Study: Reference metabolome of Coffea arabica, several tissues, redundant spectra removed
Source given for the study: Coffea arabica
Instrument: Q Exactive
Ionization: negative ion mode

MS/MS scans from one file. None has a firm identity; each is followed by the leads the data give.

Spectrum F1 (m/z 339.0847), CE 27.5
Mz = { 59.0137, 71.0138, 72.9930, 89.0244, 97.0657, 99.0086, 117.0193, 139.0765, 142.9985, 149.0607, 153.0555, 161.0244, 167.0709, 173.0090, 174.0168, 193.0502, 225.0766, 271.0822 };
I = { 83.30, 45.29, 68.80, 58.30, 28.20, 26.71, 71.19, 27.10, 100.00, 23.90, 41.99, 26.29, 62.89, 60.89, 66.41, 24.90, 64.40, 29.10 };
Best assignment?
Small ions: 153.0555 C8H9O3-, 142.9985 C5H3O5-, 117.0193 C4H5O4-, 99.0086 C4H3O3-, 97.0657 C6H9O-, 89.0244 C3H5O3-, 72.9930 C2HO3-, 71.0138 C3H3O2-, 59.0137 C2H3O2-.

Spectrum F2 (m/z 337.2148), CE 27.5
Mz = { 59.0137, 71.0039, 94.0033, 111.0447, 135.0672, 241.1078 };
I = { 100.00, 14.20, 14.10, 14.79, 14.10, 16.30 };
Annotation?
Small ions: 59.0137 C2H3O2-. Candidate ion formulas, none certain: C16H34O5P- (score 0.22, explains 34%).

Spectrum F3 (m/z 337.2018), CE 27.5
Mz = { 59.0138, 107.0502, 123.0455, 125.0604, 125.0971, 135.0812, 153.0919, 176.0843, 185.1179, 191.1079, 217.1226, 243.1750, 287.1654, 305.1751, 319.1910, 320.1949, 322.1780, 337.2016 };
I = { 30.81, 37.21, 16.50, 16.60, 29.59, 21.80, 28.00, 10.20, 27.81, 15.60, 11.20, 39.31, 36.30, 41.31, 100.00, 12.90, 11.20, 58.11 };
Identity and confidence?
C19H29O5-; most likely C19H30O5 as [M-H]-. No structure assigned. Likely class: Fatty Acyls. Confidence 0.99.
Peaks: 337.2016 C19H29O5- (precursor); 287.1654 C18H23O3- (loss of CH6O2); 243.1750 C17H23O- (loss of C2H6O4); 191.1079 C12H15O2- (loss of C7H14O3); 185.1179 C10H17O3- (loss of C9H12O2); 176.0843 C11H12O2-•; 153.0919 C9H13O2- (loss of C10H16O3); 135.0812 C9H11O-; 125.0971 C8H13O-; 125.0604 C7H9O2-; 123.0455 C7H7O2-; 107.0502 C7H7O-; 59.0138 C2H3O2-

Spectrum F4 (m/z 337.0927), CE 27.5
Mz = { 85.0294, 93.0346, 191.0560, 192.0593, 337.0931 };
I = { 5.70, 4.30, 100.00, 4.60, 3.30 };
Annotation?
C16H17O8-; most likely C16H18O8 as [M-H]-. No structure assigned. Likely class: Organooxygen compounds. Confidence 0.86.
Peaks: 337.0931 C16H17O8- (precursor); 191.0560 C7H11O6- (loss of C9H6O2); 93.0346 C6H5O-; 85.0294 C4H5O2-
Chance of each structure for C16H18O8 [M-H]-: O=C(C=Cc1ccc(O)cc1)OC1CC(O)(C(=O)O)CC(O)C1O: 0.30; O=C(C=Cc1ccc(O)cc1)OC1(C(=O)O)CC(O)C(O)C(O)C1: 0.17; O=C(C=Cc1ccc(O)cc1)OC(=O)C1(O)CC(O)C(O)C(O)C1: 0.12; something else: 0.41

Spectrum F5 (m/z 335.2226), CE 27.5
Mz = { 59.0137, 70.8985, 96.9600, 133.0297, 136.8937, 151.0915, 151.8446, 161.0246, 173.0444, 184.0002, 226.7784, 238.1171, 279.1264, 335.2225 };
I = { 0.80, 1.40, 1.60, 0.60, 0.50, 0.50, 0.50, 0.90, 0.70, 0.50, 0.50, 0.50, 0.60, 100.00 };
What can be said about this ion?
Composition C20H31O4-; not identified further.

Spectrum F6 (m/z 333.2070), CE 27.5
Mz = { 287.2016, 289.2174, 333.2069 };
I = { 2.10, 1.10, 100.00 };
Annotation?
Composition C20H29O4-; not identified further. Confidence 1.00.
Peaks: 333.2069 C20H29O4- (precursor); 289.2174 C19H29O2- (loss of CO2); 287.2016 C19H27O2- (loss of CH2O2)

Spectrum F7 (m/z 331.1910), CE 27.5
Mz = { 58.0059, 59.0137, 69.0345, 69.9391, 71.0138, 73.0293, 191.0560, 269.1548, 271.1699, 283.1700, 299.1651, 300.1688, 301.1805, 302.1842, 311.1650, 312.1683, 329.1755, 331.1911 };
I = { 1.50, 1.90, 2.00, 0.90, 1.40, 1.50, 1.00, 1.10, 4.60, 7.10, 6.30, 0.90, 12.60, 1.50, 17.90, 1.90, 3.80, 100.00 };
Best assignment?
Composition C20H27O4-; not identified further. Confidence 0.92.
Peaks: 331.1911 C20H27O4- (precursor); 301.1805 C19H25O3- (loss of CH2O); 299.1651 C19H23O3- (loss of CH4O); 283.1700 C19H23O2- (loss of CH4O2); 271.1699 C18H23O2- (loss of C2H4O2); 269.1548 C18H21O2- (loss of C2H6O2); 73.0293 C3H5O2-; 71.0138 C3H3O2-; 69.0345 C4H5O-; 59.0137 C2H3O2-

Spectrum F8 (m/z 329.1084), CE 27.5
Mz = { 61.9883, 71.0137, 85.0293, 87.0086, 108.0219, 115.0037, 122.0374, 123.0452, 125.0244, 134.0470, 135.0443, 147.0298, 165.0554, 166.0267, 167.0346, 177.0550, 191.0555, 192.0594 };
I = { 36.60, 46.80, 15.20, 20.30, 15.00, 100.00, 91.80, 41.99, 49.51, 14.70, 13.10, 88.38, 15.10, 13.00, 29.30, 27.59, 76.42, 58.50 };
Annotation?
Small ions: 134.0470 C5H4N5-, 125.0244 C6H5O3-, 123.0452 C7H7O2-, 115.0037 C4H3O4-, 87.0086 C3H3O3-, 85.0293 C4H5O2-, 71.0137 C3H3O2-.

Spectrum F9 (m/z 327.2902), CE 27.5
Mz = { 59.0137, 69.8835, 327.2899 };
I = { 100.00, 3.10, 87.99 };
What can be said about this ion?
C20H39O3-; most likely C20H40O3 as [M-H]-. No structure assigned. Confidence 0.87.
Peaks: 327.2899 C20H39O3- (precursor); 59.0137 C2H3O2-
Chance of each structure for C20H40O3 [M-H]-: 3-hydroxyeicosanoate, CCCCCCCCCCCCCCCCCC(O)CC(=O)O: 0.14; 3-hydroxy-3,7,11,15-tetramethylhexadecanoic acid, CC(C)CCCC(C)CCCC(C)CCCC(C)(O)CC(=O)O: 0.03; something else: 0.83

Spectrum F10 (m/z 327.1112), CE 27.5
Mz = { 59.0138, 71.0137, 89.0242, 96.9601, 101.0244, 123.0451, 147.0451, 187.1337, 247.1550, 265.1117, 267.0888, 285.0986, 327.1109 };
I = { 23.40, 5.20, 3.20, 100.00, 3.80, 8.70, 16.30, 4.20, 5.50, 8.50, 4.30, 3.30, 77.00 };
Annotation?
Small ions: 123.0451 C7H7O2-, 71.0137 C3H3O2-, 59.0138 C2H3O2-.

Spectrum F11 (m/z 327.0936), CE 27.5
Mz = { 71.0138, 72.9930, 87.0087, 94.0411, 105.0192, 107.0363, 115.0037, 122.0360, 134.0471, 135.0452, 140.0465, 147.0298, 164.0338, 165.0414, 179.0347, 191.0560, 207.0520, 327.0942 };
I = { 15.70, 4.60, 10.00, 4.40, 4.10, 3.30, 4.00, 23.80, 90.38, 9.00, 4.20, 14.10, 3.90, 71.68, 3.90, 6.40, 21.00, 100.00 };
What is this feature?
Tentative composition C11H19O11-. Confidence 0.82.
Peaks: 327.0942 C11H19O11- (precursor); 207.0520 C7H11O7- (loss of C4H8O4); 191.0560 C7H11O6- (loss of C4H8O5); 179.0347 C9H7O4- (loss of C2H12O7); 165.0414 C5H9O6- (loss of C6H10O5); 147.0298 C5H7O5- (loss of C6H12O6); 135.0452 C8H7O2- (loss of C3H12O9); 115.0037 C4H3O4-; 105.0192 C3H5O4-; 87.0087 C3H3O3-; 72.9930 C2HO3-; 71.0138 C3H3O2-

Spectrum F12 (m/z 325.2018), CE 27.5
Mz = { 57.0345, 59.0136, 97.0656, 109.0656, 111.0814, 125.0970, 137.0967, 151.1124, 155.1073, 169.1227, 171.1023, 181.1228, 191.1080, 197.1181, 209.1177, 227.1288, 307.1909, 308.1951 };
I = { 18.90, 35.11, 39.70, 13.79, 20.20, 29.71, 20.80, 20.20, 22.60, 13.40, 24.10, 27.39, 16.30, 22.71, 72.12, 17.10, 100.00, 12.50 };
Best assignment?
Composition C18H29O5-; not identified further. Confidence 1.00.
Peaks: 227.1288 C12H19O4- (loss of C6H10O); 209.1177 C12H17O3- (loss of C6H12O2); 197.1181 C11H17O3- (loss of C7H12O2); 191.1080 C12H15O2- (loss of C6H14O3); 181.1228 C11H17O2- (loss of C7H12O3); 171.1023 C9H15O3- (loss of C9H14O2); 155.1073 C9H15O2- (loss of C9H14O3); 151.1124 C10H15O- (loss of C8H14O4); 137.0967 C9H13O- (loss of C9H16O4); 125.0970 C8H13O-; 111.0814 C7H11O-; 109.0656 C7H9O-; 97.0656 C6H9O-; 59.0136 C2H3O2-; 57.0345 C3H5O-

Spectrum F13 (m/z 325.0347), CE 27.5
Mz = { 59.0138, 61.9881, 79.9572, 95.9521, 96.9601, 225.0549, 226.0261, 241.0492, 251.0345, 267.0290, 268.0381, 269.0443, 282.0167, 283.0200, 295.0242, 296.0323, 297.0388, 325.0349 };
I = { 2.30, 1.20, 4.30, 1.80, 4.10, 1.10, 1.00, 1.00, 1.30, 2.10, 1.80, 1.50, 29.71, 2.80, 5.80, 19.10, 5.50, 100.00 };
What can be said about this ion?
Neutral losses: CH2O to 295.0242. Candidate ion formulas, none certain: C9H13N2O9S- (score 0.74, explains 77%). Top candidate: [M-H]- of C9H14N2O9S. Assuming C9H13N2O9S-: fragment formulas: 295.0242 C8H11N2O8S-, 267.0290 C7H11N2O7S-, 251.0345 C7H11N2O6S-, 96.9601 HO4S-, 59.0138 C2H3O2-.

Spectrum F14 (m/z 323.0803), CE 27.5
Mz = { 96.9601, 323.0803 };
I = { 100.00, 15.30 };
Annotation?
C12H19O8S-; most likely C12H20O8S as [M-H]-. No structure assigned. Confidence 0.82.
Peaks: 323.0803 C12H19O8S- (precursor); 96.9601 HO4S-

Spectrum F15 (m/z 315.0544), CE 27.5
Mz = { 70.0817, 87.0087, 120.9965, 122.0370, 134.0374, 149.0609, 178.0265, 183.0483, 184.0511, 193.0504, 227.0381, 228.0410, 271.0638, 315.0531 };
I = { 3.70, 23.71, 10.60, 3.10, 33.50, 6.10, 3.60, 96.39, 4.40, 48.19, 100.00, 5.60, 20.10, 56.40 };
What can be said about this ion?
Candidate ion formulas, none certain: C13H15O7S- (score 0.65, explains 70%). Top candidate: [M-H]- of C13H16O7S. Assuming C13H15O7S-: assigned ions: 227.0381 C10H11O4S-, 193.0504 C10H9O4-, 183.0483 C9H11O2S-, 149.0609 C9H9O2-, 120.9965 C3H5O3S-, 87.0087 C3H3O3-.

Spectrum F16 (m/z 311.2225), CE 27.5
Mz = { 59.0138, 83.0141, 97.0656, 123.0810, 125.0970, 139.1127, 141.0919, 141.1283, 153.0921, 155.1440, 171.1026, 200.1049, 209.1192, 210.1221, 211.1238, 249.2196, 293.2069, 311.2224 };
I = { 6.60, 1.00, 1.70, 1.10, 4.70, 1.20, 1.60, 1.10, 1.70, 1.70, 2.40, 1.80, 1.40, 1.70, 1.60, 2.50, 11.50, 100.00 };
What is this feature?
Composition C18H31O4-; not identified further. Likely class: Fatty Acyls. Confidence 1.00.
Peaks: 311.2224 C18H31O4- (precursor); 209.1192 C12H17O3- (loss of C6H14O); 171.1026 C9H15O3- (loss of C9H16O); 155.1440 C10H19O- (loss of C8H12O3); 153.0921 C9H13O2- (loss of C9H18O2); 141.1283 C9H17O- (loss of C9H14O3); 141.0919 C8H13O2- (loss of C10H18O2); 139.1127 C9H15O- (loss of C9H16O3); 125.0970 C8H13O- (loss of C10H18O3); 123.0810 C8H11O- (loss of C10H20O3); 97.0656 C6H9O-; 83.0141 C4H3O2-; 59.0138 C2H3O2-

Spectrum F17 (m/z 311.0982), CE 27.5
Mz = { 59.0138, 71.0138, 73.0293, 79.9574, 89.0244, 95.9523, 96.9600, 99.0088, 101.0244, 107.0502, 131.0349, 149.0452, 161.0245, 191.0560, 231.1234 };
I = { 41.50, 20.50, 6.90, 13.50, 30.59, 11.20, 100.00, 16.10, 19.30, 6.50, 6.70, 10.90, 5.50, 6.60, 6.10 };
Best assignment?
C11H19O10-; most likely C11H20O10 as [M-H]-. No structure assigned. Confidence 0.81.
Peaks: 191.0560 C7H11O6- (loss of C4H8O4); 161.0245 C9H5O3- (loss of C2H14O7); 149.0452 C5H9O5- (loss of C6H10O5); 131.0349 C5H7O4- (loss of C6H12O6); 107.0502 C7H7O-; 101.0244 C4H5O3-; 99.0088 C4H3O3-; 89.0244 C3H5O3-; 73.0293 C3H5O2-; 71.0138 C3H3O2-; 59.0138 C2H3O2-
Chance of each structure for C11H20O10 [M-H]-: Galactose-beta-1,4-xylose, OCC1OC(OC2COC(O)C(O)C2O)C(O)C(O)C1O: 0.13; beta-Gal-(1->3)-Ara, OCC1OC(OC2C(O)COC(O)C2O)C(O)C(O)C1O: 0.09; Vicianose, OC1COC(OCC2OC(O)C(O)C(O)C2O)C(O)C1O: 0.08; Glcp-(1<->1)-Xylp, OCC1OC(OC2OCC(O)C(O)C2O)C(O)C(O)C1O: 0.05; something else: 0.65

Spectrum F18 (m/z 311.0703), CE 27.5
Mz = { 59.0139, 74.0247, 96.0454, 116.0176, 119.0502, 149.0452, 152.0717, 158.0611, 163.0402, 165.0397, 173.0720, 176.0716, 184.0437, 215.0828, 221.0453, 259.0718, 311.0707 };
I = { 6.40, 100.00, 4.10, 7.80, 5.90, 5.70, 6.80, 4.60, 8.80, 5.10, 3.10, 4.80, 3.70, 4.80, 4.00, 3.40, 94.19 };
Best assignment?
Candidate ion formulas, none certain: C13H15N2O5S- (score 0.60, explains 87%). Top candidate: [M-H]- of C13H16N2O5S. Assuming C13H15N2O5S-: peaks explained: 221.0453 C11H9O5-, 215.0828 C12H11N2O2-, 176.0716 C10H10NO2-, 163.0402 C9H7O3-, 158.0611 C10H8NO-, 152.0717 C8H10NO2-, 149.0452 C5H9O5-, 119.0502 C8H7O-, 116.0176 C4H6NOS-, 96.0454 C5H6NO-, 74.0247 C2H4NO2-, 59.0139 C2H3O2-.

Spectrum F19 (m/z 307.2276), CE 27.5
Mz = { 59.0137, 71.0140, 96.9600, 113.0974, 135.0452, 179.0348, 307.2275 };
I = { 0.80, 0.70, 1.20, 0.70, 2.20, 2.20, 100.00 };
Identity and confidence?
Tentative composition C19H31O3-. Confidence 0.58.
Peaks: 307.2275 C19H31O3- (precursor); 135.0452 C8H7O2- (loss of C11H24O); 113.0974 C7H13O- (loss of C12H18O2); 71.0140 C3H3O2-; 59.0137 C2H3O2-

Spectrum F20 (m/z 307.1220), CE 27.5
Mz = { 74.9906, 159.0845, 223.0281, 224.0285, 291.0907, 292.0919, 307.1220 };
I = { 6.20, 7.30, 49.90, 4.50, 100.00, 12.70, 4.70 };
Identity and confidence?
Candidate ion formulas, none certain: C13H23O6S- (score 0.64, explains 61%); C16H20ClN2O2- (score 0.35, explains 51%). Top candidate: [M-H]- of C13H24O6S. Assuming C13H23O6S-: fragments: 291.0907 C12H19O6S-, 223.0281 C7H11O6S-, 159.0845 C8H15OS-, 74.9906 C2H3OS-.

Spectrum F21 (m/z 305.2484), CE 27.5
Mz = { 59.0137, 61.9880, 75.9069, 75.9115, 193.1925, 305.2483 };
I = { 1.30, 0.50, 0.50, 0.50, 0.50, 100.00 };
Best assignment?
Composition C20H33O2-; not identified further.

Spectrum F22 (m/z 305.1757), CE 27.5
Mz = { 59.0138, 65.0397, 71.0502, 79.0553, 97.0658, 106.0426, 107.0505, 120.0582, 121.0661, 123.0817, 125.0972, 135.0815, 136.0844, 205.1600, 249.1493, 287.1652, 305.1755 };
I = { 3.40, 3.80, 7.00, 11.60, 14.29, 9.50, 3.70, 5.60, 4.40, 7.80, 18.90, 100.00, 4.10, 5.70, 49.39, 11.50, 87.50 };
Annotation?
Tentatively the lipid FA 18:5;O2 (C18H26O4, [M-H]-). Confidence 0.51.
Peaks: 305.1755 C18H25O4- (precursor); 287.1652 C18H23O3- (loss of H2O); 249.1493 C15H21O3- (loss of C3H4O); 205.1600 C14H21O- (loss of C4H4O3); 135.0815 C9H11O- (loss of C9H14O3); 125.0972 C8H13O- (loss of C10H12O3); 123.0817 C8H11O- (loss of C10H14O3); 121.0661 C8H9O- (loss of C10H16O3); 97.0658 C6H9O-; 79.0553 C6H7-; 71.0502 C4H7O-

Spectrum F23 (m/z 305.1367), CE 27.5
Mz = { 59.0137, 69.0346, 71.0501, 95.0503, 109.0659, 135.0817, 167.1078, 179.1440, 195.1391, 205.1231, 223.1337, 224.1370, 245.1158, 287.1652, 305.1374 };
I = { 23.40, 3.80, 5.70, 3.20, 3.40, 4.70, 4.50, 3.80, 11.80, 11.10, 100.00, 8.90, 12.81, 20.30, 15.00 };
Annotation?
Neutral losses: C2H4O2 to 245.1158. Small ions: 71.0501 C4H7O-, 59.0137 C2H3O2-.

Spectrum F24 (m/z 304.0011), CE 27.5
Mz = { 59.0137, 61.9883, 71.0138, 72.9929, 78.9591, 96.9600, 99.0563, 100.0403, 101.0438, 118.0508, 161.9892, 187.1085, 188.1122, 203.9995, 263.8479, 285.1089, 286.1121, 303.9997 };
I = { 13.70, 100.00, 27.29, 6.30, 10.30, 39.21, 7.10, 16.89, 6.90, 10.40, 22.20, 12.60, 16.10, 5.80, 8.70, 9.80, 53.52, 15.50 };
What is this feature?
Small ions: 100.0403 C4H6NO2-, 99.0563 C4H7N2O-, 72.9929 C2HO3-, 71.0138 C3H3O2-, 59.0137 C2H3O2-.

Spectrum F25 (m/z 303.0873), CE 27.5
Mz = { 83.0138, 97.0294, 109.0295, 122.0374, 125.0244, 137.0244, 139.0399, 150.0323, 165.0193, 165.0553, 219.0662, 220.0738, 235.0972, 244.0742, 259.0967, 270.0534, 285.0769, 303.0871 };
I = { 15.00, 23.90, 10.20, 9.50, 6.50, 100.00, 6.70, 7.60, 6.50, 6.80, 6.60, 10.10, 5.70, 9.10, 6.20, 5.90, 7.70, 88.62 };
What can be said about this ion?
[M-H]- of C16H16O6; a weak lead is Symplocosidin, COc1cc(C2Oc3cc(O)cc(O)c3CC2O)ccc1O or something close to it. Confidence 0.51.
Peaks: 303.0871 C16H15O6- (precursor); 285.0769 C16H13O5- (loss of H2O); 220.0738 C12H12O4-•; 219.0662 C12H11O4- (loss of C4H4O2); 165.0553 C9H9O3- (loss of C7H6O3); 165.0193 C8H5O4- (loss of C8H10O2); 139.0399 C7H7O3- (loss of C9H8O3); 137.0244 C7H5O3- (loss of C9H10O3); 125.0244 C6H5O3- (loss of C10H10O3); 109.0295 C6H5O2- (loss of C10H10O4); 97.0294 C5H5O2-; 83.0138 C4H3O2-
Chance of each structure for C16H16O6 [M-H]-: Symplocosidin, COc1cc(C2Oc3cc(O)cc(O)c3CC2O)ccc1O: 0.22; 4'-O-Methylcatechin, COc1ccc(C2Oc3cc(O)cc(O)c3CC2O)cc1O: 0.18; something else: 0.60
